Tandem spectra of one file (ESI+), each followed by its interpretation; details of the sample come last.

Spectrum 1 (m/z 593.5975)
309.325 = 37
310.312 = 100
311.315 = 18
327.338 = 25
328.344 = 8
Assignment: [M+H]+ of C38H76N2O2; probably CCCCCCCCCCCCCCCCCC(=O)NCCNC(=O)CCCCCCCCCCCCCCCCC or a near isomer. Likely class: Fatty Acyls. Estimated probability 0.74. Eluted at 9.5 min.
Peak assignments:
- 309.325 C20H41N2+
- 310.312 C20H40NO+
- 327.338 C20H43N2O+
Candidates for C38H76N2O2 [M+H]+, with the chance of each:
- CCCCCCCCCCCCCCCCCC(=O)NCCNC(=O)CCCCCCCCCCCCCCCCC, p=0.74
- not listed, p=0.26

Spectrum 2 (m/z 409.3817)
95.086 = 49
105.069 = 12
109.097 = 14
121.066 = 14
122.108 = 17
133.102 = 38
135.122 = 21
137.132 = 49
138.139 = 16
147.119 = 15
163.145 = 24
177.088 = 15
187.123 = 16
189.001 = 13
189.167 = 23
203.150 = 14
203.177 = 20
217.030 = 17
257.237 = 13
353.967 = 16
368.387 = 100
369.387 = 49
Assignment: Low-mass fragments fit 137.132 C10H17+, 133.102 C10H13+, 121.066 C8H9O+, 95.086 C7H11+. Eluted at 9.5 min.

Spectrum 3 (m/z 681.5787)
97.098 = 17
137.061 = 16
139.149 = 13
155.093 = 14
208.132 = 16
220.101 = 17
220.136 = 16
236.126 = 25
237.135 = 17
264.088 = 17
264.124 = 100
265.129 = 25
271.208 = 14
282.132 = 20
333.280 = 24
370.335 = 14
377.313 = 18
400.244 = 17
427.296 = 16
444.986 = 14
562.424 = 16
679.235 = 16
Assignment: Low-mass fragments fit 139.149 C10H19+. Eluted at 9.6 min.

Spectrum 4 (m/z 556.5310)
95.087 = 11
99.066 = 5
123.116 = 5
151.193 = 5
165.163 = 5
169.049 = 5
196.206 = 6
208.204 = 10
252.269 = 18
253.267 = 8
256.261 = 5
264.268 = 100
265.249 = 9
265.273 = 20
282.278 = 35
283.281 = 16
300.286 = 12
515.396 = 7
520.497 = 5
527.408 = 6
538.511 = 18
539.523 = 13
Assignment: Tentatively the lipid Cer 34:0;O3 (C34H69NO4, [M+H]+). Estimated probability 0.55. Eluted at 9.6 min.
Peak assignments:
- 123.116 C9H15+
- 165.163 C12H21+
- 196.206 C13H26N+
- 208.204 C14H26N+
- 252.269 C17H34N+
- 256.261 C16H34NO+
- 264.268 C18H34N+
- 282.278 C18H36NO+

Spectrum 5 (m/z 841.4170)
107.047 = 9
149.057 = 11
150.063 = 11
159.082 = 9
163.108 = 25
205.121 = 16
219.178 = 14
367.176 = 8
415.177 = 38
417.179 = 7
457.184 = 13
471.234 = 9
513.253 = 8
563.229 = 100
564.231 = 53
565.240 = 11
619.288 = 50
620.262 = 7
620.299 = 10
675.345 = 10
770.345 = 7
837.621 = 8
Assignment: Tentatively CC(C)(C)c1cc(CCC(=O)OCC(COC(=O)CCc2ccc(O)cc2)(COC(=O)CCc2ccc(O)cc2)COC(=O)CCc2ccc(O)cc2)cc(C(C)(C)C)c1O (C49H60O12, [M+H]+). Likely class: Carboxylic acids and derivatives. Estimated probability 0.61. Eluted at 9.8 min.
Peak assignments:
- 205.121 C13H17O2+
- 367.176 C19H27O7+
- 457.184 C25H29O8+
- 563.229 C32H35O9+
- 565.240 C32H37O9+
- 619.288 C36H43O9+
- 675.345 C47H47O4+
Candidates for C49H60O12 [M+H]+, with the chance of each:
- CC(C)(C)c1cc(CCC(=O)OCC(COC(=O)CCc2ccc(O)cc2)(COC(=O)CCc2ccc(O)cc2)COC(=O)CCc2ccc(O)cc2)cc(C(C)(C)C)c1O, p=0.61
- not listed, p=0.39

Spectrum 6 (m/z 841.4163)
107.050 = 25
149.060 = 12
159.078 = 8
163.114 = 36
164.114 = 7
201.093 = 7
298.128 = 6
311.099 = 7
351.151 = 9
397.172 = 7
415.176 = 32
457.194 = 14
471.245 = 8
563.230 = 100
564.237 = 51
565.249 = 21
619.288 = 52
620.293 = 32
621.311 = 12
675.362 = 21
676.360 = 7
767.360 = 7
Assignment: Tentatively CC(C)(C)c1cc(CCC(=O)OCC(COC(=O)CCc2ccc(O)cc2)(COC(=O)CCc2ccc(O)cc2)COC(=O)CCc2ccc(O)cc2)cc(C(C)(C)C)c1O (C49H60O12, [M+H]+). Likely class: Carboxylic acids and derivatives. Estimated probability 0.59. Eluted at 9.8 min.
Peak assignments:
- 107.050 C7H7O+
- 149.060 C9H9O2+
- 397.172 C16H29O11+
- 415.176 C23H27O7+
- 457.194 C36H25+
- 471.245 C20H39O12+
- 563.230 C32H35O9+
- 619.288 C36H43O9+
- 675.362 C44H51O6+
Candidates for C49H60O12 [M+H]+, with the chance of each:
- CC(C)(C)c1cc(CCC(=O)OCC(COC(=O)CCc2ccc(O)cc2)(COC(=O)CCc2ccc(O)cc2)COC(=O)CCc2ccc(O)cc2)cc(C(C)(C)C)c1O, p=0.59
- not listed, p=0.41

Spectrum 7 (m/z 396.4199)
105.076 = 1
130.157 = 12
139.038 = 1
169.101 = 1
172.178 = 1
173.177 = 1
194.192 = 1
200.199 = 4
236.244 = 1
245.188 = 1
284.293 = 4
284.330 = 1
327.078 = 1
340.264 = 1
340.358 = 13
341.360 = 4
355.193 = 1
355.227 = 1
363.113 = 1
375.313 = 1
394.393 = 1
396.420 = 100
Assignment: Ion formula probably C26H54NO+. A better scan would help confirm this. Estimated probability 0.77. Eluted at 9.8 min.
Peak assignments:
- 200.199 C12H26NO+
- 284.293 C18H38NO+
- 284.330 C19H42N+
- 340.358 C22H46NO+ (C4H8 lost)
- 396.420 precursor
Candidates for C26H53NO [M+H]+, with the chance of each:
- N,N-dibutyloctadecanamide, CCCCCCCCCCCCCCCCCC(=O)N(CCCC)CCCC, p=0.27
- not listed, p=0.73

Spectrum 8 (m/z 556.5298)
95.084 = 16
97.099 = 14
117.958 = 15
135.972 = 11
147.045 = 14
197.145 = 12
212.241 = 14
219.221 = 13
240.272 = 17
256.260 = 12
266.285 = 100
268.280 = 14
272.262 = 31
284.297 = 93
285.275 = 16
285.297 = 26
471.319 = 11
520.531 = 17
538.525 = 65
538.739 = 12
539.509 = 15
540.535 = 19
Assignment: Ion C34H70NO4+, likely [M+H]+ of C34H69NO4; structure open. Eluted at 9.8 min.

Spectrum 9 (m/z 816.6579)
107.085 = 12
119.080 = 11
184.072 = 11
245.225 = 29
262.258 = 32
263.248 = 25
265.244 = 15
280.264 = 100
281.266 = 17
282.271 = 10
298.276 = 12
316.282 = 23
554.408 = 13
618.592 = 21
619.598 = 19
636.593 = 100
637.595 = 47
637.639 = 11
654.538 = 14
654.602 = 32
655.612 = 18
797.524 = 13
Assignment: Likely the lipid HexCer 40:1;O4 (C46H89NO10, [M+H]+). Estimated probability 0.75. Eluted at 9.9 min.
Peak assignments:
- 107.085 C8H11+
- 245.225 C18H29+
- 280.264 C18H34NO+
- 298.276 C18H36NO2+
- 316.282 C18H38NO3+
- 618.592 C44H76N+
- 619.598 C41H79O3+
- 636.593 C40H78NO4+
- 654.602 C40H80NO5+

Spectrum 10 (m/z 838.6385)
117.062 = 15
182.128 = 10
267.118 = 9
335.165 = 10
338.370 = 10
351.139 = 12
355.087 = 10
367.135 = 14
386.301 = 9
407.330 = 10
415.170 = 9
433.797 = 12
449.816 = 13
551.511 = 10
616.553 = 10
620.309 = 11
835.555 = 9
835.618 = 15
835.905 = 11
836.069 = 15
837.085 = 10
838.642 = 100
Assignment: Ion formula probably C46H89NNaO10+. Another ion of the same compound would help confirm this. Eluted at 9.9 min.

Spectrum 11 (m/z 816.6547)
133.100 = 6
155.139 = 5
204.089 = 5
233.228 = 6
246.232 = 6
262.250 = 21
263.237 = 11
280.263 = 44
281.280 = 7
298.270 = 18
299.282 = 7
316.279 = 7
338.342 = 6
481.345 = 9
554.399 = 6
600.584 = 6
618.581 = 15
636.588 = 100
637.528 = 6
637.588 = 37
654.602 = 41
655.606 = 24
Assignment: Tentatively the lipid HexCer 40:1;O4 (C46H89NO10, [M+H]+). Estimated probability 0.68. Eluted at 9.9 min.
Peak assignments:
- 133.100 C10H13+
- 263.237 C18H31O+
- 280.263 C18H34NO+
- 338.342 C22H44NO+
- 618.581 C40H76NO3+
- 636.588 C40H78NO4+
- 637.528 C35H73O9+
- 654.602 C40H80NO5+
- 655.606 C44H79O3+

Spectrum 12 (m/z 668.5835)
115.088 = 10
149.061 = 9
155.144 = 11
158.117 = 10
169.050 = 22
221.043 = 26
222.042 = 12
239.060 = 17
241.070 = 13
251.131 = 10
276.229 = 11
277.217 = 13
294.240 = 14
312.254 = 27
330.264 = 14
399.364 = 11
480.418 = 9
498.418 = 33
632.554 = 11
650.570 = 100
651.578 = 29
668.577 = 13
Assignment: Ion formula probably C40H78NO6+. Estimated probability 0.58. Eluted at 10.0 min.
Peak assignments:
- 158.117 C8H16NO2+
- 169.050 C8H9O4+
- 277.217 C18H29O2+
- 294.240 C18H32NO2+
- 312.254 C18H34NO3+
- 330.264 C18H36NO4+
- 498.418 C29H56NO5+
- 650.570 C40H76NO5+ (H2O lost)
- 668.577 precursor

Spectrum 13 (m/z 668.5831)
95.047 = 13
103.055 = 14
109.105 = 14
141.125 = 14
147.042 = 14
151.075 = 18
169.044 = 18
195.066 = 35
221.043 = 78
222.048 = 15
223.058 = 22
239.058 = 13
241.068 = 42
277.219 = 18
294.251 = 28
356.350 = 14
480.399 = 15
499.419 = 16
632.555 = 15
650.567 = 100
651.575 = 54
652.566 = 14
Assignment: Ion formula probably C40H78NO6+. Eluted at 10.0 min.

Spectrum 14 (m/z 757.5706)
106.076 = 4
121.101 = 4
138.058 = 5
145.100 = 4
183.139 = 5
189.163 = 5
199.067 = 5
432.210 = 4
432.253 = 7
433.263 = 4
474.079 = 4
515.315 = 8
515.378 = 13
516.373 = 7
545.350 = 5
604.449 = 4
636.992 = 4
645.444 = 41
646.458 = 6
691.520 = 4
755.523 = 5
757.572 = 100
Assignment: Low-mass fragments fit 121.101 C9H13+. Eluted at 10.0 min.

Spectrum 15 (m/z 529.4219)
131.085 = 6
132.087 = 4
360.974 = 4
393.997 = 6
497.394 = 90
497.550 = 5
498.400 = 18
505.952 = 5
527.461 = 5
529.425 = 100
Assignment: Losses from the precursor: CH4O to 497.394. Low-mass fragments fit 131.085 C10H11+. Eluted at 10.2 min.

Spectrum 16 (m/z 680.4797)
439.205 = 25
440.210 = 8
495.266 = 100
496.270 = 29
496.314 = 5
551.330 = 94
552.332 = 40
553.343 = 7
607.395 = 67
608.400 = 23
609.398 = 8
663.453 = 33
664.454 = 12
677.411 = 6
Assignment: Likely Tris(2,4-di-tert-butylphenyl)phosphate, CC(C)(C)c1ccc(OP(=O)(Oc2ccc(C(C)(C)C)cc2C(C)(C)C)Oc2ccc(C(C)(C)C)cc2C(C)(C)C)c(C(C)(C)C)c1 (C42H63O4P, [M+NH4]+). Likely class: Organic phosphoric acids and derivatives. Estimated probability 0.79. Eluted at 10.4 min.
Peak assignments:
- 439.205 C26H32O4P+
- 495.266 C30H40O4P+
- 551.330 C34H48O4P+
- 553.343 C34H50O4P+
- 663.453 C42H64O4P+ (NH3 lost)
Candidates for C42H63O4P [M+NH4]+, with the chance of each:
- Tris(2,4-di-tert-butylphenyl)phosphate, CC(C)(C)c1ccc(OP(=O)(Oc2ccc(C(C)(C)C)cc2C(C)(C)C)Oc2ccc(C(C)(C)C)cc2C(C)(C)C)c(C(C)(C)C)c1, p=0.79
- not listed, p=0.21

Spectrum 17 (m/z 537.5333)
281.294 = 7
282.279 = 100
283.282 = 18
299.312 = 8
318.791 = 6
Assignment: Ion formula probably C34H69N2O2+. A better scan would help confirm this. Estimated probability 0.80. Eluted at 10.4 min.
Peak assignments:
- 281.294 C18H37N2+
- 282.279 C18H36NO+
Candidates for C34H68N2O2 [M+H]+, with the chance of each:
- N-[2-(hexadecanoylamino)ethyl]hexadecanamide, CCCCCCCCCCCCCCCC(=O)NCCNC(=O)CCCCCCCCCCCCCCC, p=0.28
- 2-hexyl-N-[2-(2-hexyldecanoylamino)ethyl]decanamide, CCCCCCCCC(CCCCCC)C(=O)NCCNC(=O)C(CCCCCC)CCCCCCCC, p=0.03
- not listed, p=0.69

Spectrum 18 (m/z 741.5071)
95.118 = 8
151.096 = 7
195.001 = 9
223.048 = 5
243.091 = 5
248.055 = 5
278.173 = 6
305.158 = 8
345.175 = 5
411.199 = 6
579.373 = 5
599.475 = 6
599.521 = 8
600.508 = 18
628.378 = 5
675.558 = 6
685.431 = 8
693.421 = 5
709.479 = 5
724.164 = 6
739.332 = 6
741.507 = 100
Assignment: Losses from the precursor: CH4O to 709.479. Eluted at 10.4 min.

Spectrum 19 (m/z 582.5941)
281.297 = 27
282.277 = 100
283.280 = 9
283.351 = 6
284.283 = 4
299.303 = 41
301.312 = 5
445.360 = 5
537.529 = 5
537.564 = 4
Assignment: Tentatively N-[2-(hexadecanoylamino)ethyl]octadecanamide, CCCCCCCCCCCCCCCCCC(=O)NCCNC(=O)CCCCCCCCCCCCCCC or a related isomer (C36H72N2O2, [M+NH4]+). Estimated probability 0.69. Eluted at 10.5 min.
Peak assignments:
- 281.297 C18H37N2+
- 282.277 C18H36NO+
- 299.303 C18H39N2O+
Candidates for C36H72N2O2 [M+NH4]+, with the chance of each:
- N-[2-(hexadecanoylamino)ethyl]octadecanamide, CCCCCCCCCCCCCCCCCC(=O)NCCNC(=O)CCCCCCCCCCCCCCC, p=0.69
- not listed, p=0.31

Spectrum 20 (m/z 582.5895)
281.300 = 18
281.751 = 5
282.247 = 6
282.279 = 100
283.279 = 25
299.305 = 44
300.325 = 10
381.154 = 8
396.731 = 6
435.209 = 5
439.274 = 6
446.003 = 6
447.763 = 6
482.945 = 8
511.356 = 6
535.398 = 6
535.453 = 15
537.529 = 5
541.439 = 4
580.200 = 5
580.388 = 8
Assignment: Tentatively N-[2-(hexadecanoylamino)ethyl]octadecanamide, CCCCCCCCCCCCCCCCCC(=O)NCCNC(=O)CCCCCCCCCCCCCCC or a related isomer (C36H72N2O2, [M+NH4]+). A better scan would help confirm this. Estimated probability 0.67. Eluted at 10.5 min.
Peak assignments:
- 282.279 C18H36NO+
- 299.305 C18H39N2O+
- 300.325 C19H42NO+
Candidates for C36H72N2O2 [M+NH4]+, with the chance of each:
- N-[2-(hexadecanoylamino)ethyl]octadecanamide, CCCCCCCCCCCCCCCCCC(=O)NCCNC(=O)CCCCCCCCCCCCCCC, p=0.67
- not listed, p=0.33

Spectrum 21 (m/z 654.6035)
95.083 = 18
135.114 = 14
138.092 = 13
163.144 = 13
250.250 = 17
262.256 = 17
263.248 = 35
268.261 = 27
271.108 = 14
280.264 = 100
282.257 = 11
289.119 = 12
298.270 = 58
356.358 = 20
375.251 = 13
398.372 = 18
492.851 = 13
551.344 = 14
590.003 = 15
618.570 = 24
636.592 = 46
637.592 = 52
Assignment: Tentatively the lipid Cer 40:1;O4 (C40H79NO5, [M+H]+). Some main peaks are unassigned, so the spectrum may be mixed. Eluted at 10.8 min.

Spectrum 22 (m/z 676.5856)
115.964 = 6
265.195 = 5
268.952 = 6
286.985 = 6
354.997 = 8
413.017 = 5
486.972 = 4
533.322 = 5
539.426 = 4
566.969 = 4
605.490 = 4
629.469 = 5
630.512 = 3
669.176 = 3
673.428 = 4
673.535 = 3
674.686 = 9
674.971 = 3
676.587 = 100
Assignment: Ion formula probably C40H79NNaO5+. Another ion of the same compound would help confirm this. Eluted at 10.8 min.

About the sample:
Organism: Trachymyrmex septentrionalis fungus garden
Instrument: maXis
Study design: Fungus gardens of the ant Trachymyrmex septentrionalis were extracted and profiled by LC-MS/MS for metabolomics. Samples are numbered fungus garden extracts with no explicit treatment groups, alongside methanol blanks and standard mixes.
Run details: method: C18 UHPLC, maXis Q-TOF ESI; material: fungus garden; extract: DCM:MeOH 2:1
Project: 20180213 NSF FGA metadata MassIVE
Tags: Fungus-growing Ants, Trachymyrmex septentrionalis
